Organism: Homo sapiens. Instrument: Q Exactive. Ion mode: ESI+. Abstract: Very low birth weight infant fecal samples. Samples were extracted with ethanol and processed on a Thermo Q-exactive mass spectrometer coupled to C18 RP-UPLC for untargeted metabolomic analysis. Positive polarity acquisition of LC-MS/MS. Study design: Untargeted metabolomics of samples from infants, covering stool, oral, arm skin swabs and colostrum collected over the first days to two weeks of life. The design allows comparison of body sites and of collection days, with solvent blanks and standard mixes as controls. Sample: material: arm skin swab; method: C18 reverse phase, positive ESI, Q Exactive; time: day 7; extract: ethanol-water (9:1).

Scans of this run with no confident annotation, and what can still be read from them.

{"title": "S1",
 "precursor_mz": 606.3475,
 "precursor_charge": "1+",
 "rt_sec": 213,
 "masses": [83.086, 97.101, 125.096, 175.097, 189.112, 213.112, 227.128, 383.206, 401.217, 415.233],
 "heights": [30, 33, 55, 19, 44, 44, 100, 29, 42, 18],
 "ann": ["C6H11+", "C7H13+", "C8H13O+", "C8H15O4+", "C9H17O4+", "C11H17O4+", "C12H19O4+", "C20H31O7+", "C20H33O8+", "C21H35O8+"]}
-> Tentative composition C29H52NO12+.

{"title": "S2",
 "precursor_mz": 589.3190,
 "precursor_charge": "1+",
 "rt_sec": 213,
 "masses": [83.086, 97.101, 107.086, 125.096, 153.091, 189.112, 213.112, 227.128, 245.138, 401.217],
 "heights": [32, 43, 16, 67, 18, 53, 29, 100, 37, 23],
 "ann": ["C6H11+", "C7H13+", "C8H11+", "C8H13O+", "C9H13O2+", "C9H17O4+", "C11H17O4+", "C12H19O4+", "C12H21O5+", "C20H33O8+"]}
-> Tentative composition C29H49O12+.

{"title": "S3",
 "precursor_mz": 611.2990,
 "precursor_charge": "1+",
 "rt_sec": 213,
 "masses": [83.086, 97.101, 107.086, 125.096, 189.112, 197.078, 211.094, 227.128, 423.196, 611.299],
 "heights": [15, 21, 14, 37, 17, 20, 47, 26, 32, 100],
 "ann": ["C6H11+", "C7H13+", "C8H11+", "C8H13O+", "C9H17O4+", "", "", "C12H19O4+", "C29H27O3+", "C38H43O7+ (precursor)"]}
-> Tentative composition C38H43O7+. A better scan would help confirm this.
Structure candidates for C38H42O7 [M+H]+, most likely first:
  Blepharocalyxin C, Oc1ccc(C=CC(CC(O)CCc2ccc(O)cc2)C2C(O)CC(CCc3ccc(O)cc3)OC2c2ccc(O)cc2)cc1, p=8%
  Oc1ccc(C=CC(C(O)CCCc2ccc(O)cc2)C2C(O)CC(CCc3ccc(O)cc3)OC2c2ccc(O)cc2)cc1, p=3%
  other, p=89%

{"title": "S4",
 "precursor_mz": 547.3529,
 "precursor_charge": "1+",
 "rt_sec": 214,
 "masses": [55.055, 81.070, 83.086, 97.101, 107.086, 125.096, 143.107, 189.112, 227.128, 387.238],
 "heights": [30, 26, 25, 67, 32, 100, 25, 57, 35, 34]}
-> By mass alone: 143.107 C8H15O2+, 125.096 C8H13O+, 107.086 C8H11+, 97.101 C7H13+, 83.086 C6H11+, 81.070 C6H9+, 55.055 C4H7+.

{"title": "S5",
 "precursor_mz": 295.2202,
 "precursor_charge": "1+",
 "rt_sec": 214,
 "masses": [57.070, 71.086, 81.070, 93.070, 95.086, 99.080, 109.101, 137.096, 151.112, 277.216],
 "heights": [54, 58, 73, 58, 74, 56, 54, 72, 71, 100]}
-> By mass alone: 109.101 C8H13+, 95.086 C7H11+, 93.070 C7H9+, 81.070 C6H9+, 71.086 C5H11+, 57.070 C4H9+.

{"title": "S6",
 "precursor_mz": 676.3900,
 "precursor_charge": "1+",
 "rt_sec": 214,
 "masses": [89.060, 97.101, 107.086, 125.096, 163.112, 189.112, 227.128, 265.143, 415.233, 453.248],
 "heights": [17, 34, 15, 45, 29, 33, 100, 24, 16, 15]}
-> Formula candidates: C33H58NO13+ 0.54. Top candidate: [M+NH4]+ of C33H54O13. Assuming C33H58NO13+: main product ions: 453.248 C24H37O8+, 415.233 C21H35O8+, 265.143 C15H21O4+, 227.128 C12H19O4+, 189.112 C9H17O4+, 163.112 C11H15O+, 125.096 C8H13O+, 107.086 C8H11+, 97.101 C7H13+, 89.060 C4H9O2+.

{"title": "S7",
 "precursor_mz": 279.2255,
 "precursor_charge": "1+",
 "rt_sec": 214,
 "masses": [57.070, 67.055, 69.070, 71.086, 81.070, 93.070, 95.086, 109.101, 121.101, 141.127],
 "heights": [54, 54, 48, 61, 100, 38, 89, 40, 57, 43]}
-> By mass alone: 71.086 C5H11+, 69.070 C5H9+, 67.055 C5H7+, 57.070 C4H9+.

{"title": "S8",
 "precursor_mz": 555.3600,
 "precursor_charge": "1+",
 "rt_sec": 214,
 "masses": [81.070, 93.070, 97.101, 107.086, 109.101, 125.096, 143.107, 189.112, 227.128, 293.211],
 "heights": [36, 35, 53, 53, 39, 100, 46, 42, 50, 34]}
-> Formula candidates: C34H52O4P+ 0.24. By mass alone: 143.107 C8H15O2+, 125.096 C8H13O+, 109.101 C8H13+, 107.086 C8H11+, 97.101 C7H13+, 93.070 C7H9+, 81.070 C6H9+.
